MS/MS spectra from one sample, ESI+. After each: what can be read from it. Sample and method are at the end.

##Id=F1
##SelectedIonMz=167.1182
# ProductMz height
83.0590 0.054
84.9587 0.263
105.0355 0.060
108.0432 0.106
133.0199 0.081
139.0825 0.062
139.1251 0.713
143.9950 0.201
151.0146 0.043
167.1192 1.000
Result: Tentative composition C9H15N2O+. Observed at 652 s.

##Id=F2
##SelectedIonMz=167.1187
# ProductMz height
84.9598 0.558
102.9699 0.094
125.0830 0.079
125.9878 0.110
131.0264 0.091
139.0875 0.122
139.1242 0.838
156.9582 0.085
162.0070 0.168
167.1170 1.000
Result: Tentative composition C9H15N2O+. A better scan would help confirm this. Observed at 652 s.

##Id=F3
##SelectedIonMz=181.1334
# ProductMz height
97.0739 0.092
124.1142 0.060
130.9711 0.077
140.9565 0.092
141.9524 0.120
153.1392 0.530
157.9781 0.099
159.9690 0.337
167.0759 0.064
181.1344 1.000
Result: C10H17N2O+; most likely C10H16N2O as [M+H]+. No structure assigned. Observed at 653 s.

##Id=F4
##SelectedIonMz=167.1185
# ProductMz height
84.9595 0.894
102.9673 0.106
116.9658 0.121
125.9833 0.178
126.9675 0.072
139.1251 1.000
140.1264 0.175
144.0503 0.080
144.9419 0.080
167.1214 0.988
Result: No confident match or formula. Observed at 653 s.

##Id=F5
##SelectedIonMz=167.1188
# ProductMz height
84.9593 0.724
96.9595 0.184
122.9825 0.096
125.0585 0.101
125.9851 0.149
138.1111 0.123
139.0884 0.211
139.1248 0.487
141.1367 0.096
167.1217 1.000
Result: Mass differences fit CO to 139.1248, C2H4 to 139.0884. Observed at 654 s.

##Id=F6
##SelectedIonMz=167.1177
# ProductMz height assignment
84.9596 0.207
102.9707 0.120
112.1118 0.134 C7H14N+
125.9844 0.147
139.1222 1.000 C8H15N2+
140.1158 0.201
143.9743 0.087
143.9982 0.094
146.9619 0.090
167.1190 0.605 C9H15N2O+ precursor
Result: C9H15N2O+; most likely C9H14N2O as [M+H]+. No structure assigned. Estimated probability 0.90. Observed at 655 s.
Possible structures for C9H14N2O [M+H]+ (probability): 0.05 2,3a-dimethyl-4,5,6,7-tetrahydroindazol-3-one, CN1N=C2CCCCC2(C)C1=O; 0.04 5-pentyl-1H-imidazole-2-carbaldehyde, CCCCCc1cnc(C=O)[nH]1; 0.03 2-pentylimidazole-2-carbaldehyde, CCCCCC1(C=O)N=CC=N1; 0.88 not listed

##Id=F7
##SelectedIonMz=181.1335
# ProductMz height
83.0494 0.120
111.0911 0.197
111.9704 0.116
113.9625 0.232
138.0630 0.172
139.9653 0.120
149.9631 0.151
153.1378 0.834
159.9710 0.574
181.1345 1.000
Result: C10H17N2O+; most likely C10H16N2O as [M+H]+. No structure assigned. Observed at 656 s.

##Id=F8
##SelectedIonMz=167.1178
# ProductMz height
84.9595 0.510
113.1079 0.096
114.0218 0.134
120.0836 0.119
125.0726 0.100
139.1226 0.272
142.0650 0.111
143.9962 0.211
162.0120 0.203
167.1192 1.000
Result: Tentative composition C9H15N2O+. A better scan would help confirm this. Much of the strong signal is not assigned to this ion. Observed at 657 s.

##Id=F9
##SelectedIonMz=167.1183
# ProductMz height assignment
79.9211 0.051
80.9415 0.062
84.9588 0.380
96.0812 0.065 C6H10N+
105.9383 0.079
139.1233 0.665 C8H15N2+
140.1258 0.056
149.1061 0.073 C9H13N2+
162.0035 0.048
167.1177 1.000 C9H15N2O+ precursor
Result: C9H15N2O+; most likely C9H14N2O as [M+H]+. No structure assigned. A better scan would help confirm this. Estimated probability 0.84. Observed at 657 s.
Possible structures for C9H14N2O [M+H]+ (probability): 0.04 2,3a-dimethyl-4,5,6,7-tetrahydroindazol-3-one, CN1N=C2CCCCC2(C)C1=O; 0.03 5-pentyl-1H-imidazole-2-carbaldehyde, CCCCCc1cnc(C=O)[nH]1; 0.03 2-pentylimidazole-2-carbaldehyde, CCCCCC1(C=O)N=CC=N1; 0.90 not listed

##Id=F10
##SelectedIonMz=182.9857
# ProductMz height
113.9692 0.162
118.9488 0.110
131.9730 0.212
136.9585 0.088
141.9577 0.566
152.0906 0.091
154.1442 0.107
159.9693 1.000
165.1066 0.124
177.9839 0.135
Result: Likely inorganic or metal-containing ion. A better scan would help confirm this. Estimated probability 0.77. Observed at 658 s.

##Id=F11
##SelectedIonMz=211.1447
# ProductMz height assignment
86.0950 0.064
98.0644 0.040
114.0912 0.060 C6H12NO+
137.1073 0.026 C8H13N2+
146.9364 0.026
154.0743 0.079 C7H10N2O2+•
167.0529 0.031
183.1497 0.128 C10H19N2O+
194.1177 0.039 C11H16NO2+
211.1449 1.000 C11H19N2O2+ precursor
Result: Tentatively Cyclo(proline-leucine), CC(C)CC1NC(=O)C2CCCN2C1=O or a related isomer (C11H18N2O2, [M+H]+). Likely class: Carboxylic acids and derivatives. Estimated probability 0.65. Observed at 659 s.
Possible structures for C11H18N2O2 [M+H]+ (probability): 0.43 Cyclo(proline-leucine), CC(C)CC1NC(=O)C2CCCN2C1=O; 0.09 CCCCC1NC(=O)C2CCCN2C1=O; 0.48 not listed

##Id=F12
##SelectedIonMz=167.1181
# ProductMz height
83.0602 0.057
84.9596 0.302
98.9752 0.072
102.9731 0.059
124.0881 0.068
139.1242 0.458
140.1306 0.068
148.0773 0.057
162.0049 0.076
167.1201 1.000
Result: Mass differences fit CO to 139.1242. Low-mass fragments fit 83.0602 C4H7N2+. Observed at 660 s.

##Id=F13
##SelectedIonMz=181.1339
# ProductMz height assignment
90.9460 0.095
99.0558 0.088 C4H7N2O+
123.0926 0.071 C7H11N2+
131.9746 0.073
138.0643 0.071
151.9443 0.078
153.1382 0.681 C9H17N2+
159.9698 0.180
163.0928 0.119
181.1328 1.000 C10H17N2O+ precursor
Result: Tentative composition C10H17N2O+. Estimated probability 0.63. Observed at 661 s.

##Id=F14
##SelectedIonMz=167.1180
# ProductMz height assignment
84.9566 0.456
86.0592 0.133 C4H8NO+
102.9691 0.119
125.9859 0.261
137.1094 0.102
139.0873 0.106 C7H11N2O+
139.1223 1.000 C8H15N2+
143.9984 0.239
151.0980 0.164 C9H13NO+•
167.1170 0.960 C9H15N2O+ precursor
Result: C9H15N2O+; most likely C9H14N2O as [M+H]+. No structure assigned. A better scan would help confirm this. Estimated probability 0.84. Observed at 661 s.
Possible structures for C9H14N2O [M+H]+ (probability): 0.04 2,3a-dimethyl-4,5,6,7-tetrahydroindazol-3-one, CN1N=C2CCCCC2(C)C1=O; 0.03 5-pentyl-1H-imidazole-2-carbaldehyde, CCCCCc1cnc(C=O)[nH]1; 0.03 2-pentylimidazole-2-carbaldehyde, CCCCCC1(C=O)N=CC=N1; 0.90 not listed

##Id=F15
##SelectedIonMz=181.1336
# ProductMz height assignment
97.0775 0.234
104.0580 0.092
113.9733 0.099
120.0780 0.096
141.9617 0.152
153.1129 0.096
153.1383 1.000 C9H17N2+
159.9704 0.216
163.0601 0.117
181.1326 0.918 C10H17N2O+ precursor
Result: C10H17N2O+; most likely C10H16N2O as [M+H]+. No structure assigned. Estimated probability 0.89. Observed at 662 s.
Possible structures for C10H16N2O [M+H]+ (probability): 0.06 O=C1CN(C2CC2)CC2CCCN12; 0.05 CC(C)C1N=C(C2CC2C)NC1=O; 0.03 CC(C)C1N=C(C2(C)CC2)NC1=O; 0.86 not listed

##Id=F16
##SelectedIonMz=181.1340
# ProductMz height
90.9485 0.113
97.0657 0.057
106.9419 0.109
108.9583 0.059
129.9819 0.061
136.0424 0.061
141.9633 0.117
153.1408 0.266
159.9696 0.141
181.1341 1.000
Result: Tentative composition C10H17N2O+. A better scan would help confirm this. Observed at 662 s.

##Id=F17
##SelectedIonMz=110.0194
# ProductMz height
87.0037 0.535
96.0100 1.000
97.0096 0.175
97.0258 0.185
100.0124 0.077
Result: Reads as magnesium adduct ion (MgC2H4N3O+). A better scan would help confirm this. Estimated probability 0.90. Observed at 665 s.

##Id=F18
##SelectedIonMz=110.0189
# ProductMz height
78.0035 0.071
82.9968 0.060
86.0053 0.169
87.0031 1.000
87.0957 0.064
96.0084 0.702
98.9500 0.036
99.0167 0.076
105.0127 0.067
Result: Reads as magnesium adduct ion (MgC2H7O2Na+). A better scan would help confirm this. Estimated probability 0.78. Observed at 665 s.

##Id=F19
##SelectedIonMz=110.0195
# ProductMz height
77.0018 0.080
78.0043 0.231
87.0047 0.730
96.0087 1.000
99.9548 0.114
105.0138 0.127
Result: Reads as magnesium adduct ion (MgC2H4N3O+). A better scan would help confirm this. Estimated probability 0.89. Observed at 672 s.

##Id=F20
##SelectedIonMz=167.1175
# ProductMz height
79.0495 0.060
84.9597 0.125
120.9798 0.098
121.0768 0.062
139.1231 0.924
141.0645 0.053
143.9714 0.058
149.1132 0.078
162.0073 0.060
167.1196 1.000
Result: Mass differences fit CO to 139.1231. Low-mass fragments fit 139.1231 C8H15N2+. Tentative formulas, best first: C9H15N2O+ (28% of fragment height). Observed at 672 s.

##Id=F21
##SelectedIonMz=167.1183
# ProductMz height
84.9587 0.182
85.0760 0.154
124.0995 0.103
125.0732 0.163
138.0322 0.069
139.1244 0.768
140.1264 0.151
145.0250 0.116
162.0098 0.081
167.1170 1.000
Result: Tentative composition C9H15N2O+. Observed at 678 s.

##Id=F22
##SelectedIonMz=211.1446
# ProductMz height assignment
86.0954 0.144 C5H12N+
98.0588 0.062 C5H8NO+
99.0627 0.032
114.0904 0.081 C6H12NO+
154.0761 0.024
155.1519 0.049
171.1201 0.022
183.1491 0.064 C10H19N2O+
193.1301 0.020
211.1441 1.000 C11H19N2O2+ precursor
Result: Tentatively Cyclo(proline-leucine), CC(C)CC1NC(=O)C2CCCN2C1=O or a related isomer (C11H18N2O2, [M+H]+). Likely class: Carboxylic acids and derivatives. Estimated probability 0.55. Observed at 678 s.
Possible structures for C11H18N2O2 [M+H]+ (probability): 0.34 Cyclo(proline-leucine), CC(C)CC1NC(=O)C2CCCN2C1=O; 0.05 CCCCC1NC(=O)C2CCCN2C1=O; 0.61 not listed

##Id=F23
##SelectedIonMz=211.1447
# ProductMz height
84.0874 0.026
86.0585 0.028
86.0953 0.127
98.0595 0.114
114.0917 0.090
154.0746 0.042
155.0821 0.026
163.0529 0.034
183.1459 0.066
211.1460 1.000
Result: Mass differences fit C4H8 to 155.0821. Low-mass fragments fit 86.0953 C5H12N+. Tentative formulas, best first: C11H19N2O2+ (41% of fragment height). Observed at 682 s.

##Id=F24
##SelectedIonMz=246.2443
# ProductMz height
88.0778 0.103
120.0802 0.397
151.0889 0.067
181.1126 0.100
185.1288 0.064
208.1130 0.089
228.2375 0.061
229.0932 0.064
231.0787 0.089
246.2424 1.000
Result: The ion is C14H32NO2+. A better scan would help confirm this. Observed at 684 s.

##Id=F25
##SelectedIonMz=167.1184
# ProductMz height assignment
84.9582 0.213
102.9706 0.094
108.0419 0.055
121.0823 0.055
123.0936 0.091
128.9868 0.083
139.1216 0.737 C8H15N2+
149.0690 0.061
149.1081 0.091 C9H13N2+
167.1180 1.000 C9H15N2O+ precursor
Result: Tentative composition C9H15N2O+. Estimated probability 0.62. Observed at 684 s.

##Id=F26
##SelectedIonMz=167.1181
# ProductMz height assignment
84.0861 0.096
84.9594 0.377
95.0487 0.096 C6H7O+
120.0821 0.083
120.9805 0.112
123.1147 0.077
139.0828 0.086
139.1222 0.987 C8H15N2+
148.0966 0.153
167.1182 1.000 C9H15N2O+ precursor
Result: Tentative composition C9H15N2O+. Estimated probability 0.64. Observed at 685 s.
Possible structures for C9H14N2O [M+H]+ (probability): 0.17 spiro[1-azabicyclo[2.2.1]heptane-7,3'-pyrrolidine]-2'-one, O=C1NCCC12C1CCN2CC1; 0.83 not listed

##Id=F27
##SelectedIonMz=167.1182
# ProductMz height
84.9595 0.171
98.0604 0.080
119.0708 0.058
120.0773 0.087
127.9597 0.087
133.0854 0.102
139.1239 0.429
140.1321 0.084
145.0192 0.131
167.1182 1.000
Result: C9H15N2O+; most likely C9H14N2O as [M+H]+. No structure assigned. Observed at 686 s.

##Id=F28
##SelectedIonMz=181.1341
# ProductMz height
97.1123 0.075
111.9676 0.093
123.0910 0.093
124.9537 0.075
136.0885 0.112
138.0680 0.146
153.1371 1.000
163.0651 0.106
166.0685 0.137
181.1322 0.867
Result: The ion is C10H17N2O+. A better scan would help confirm this. Observed at 691 s.

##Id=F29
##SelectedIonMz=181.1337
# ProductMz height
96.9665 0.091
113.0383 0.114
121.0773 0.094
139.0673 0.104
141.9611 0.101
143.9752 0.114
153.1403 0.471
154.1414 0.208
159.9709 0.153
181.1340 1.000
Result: Tentative composition C10H17N2O+. A better scan would help confirm this. Observed at 692 s.

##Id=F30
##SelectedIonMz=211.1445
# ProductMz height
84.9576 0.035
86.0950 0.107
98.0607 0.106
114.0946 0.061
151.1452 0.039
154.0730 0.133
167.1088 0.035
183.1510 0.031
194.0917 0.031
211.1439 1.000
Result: Tentatively Cyclo(proline-leucine), CC(C)CC1NC(=O)C2CCCN2C1=O or a related isomer (C11H18N2O2, [M+H]+). Observed at 692 s.

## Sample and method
Study organism: Homo sapiens
MS platform: maXis
Strain: Parabacteroides merdae CL09T00C40
Extract: SPE, 100% methanol elution
Setting: anaerobic
Medium: reinforced clostridial medium
Method: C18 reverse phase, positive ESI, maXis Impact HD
Material: culture supernatant
Title: HMP cultures full set
Keywords: bacteria, cultures, gut
Accession: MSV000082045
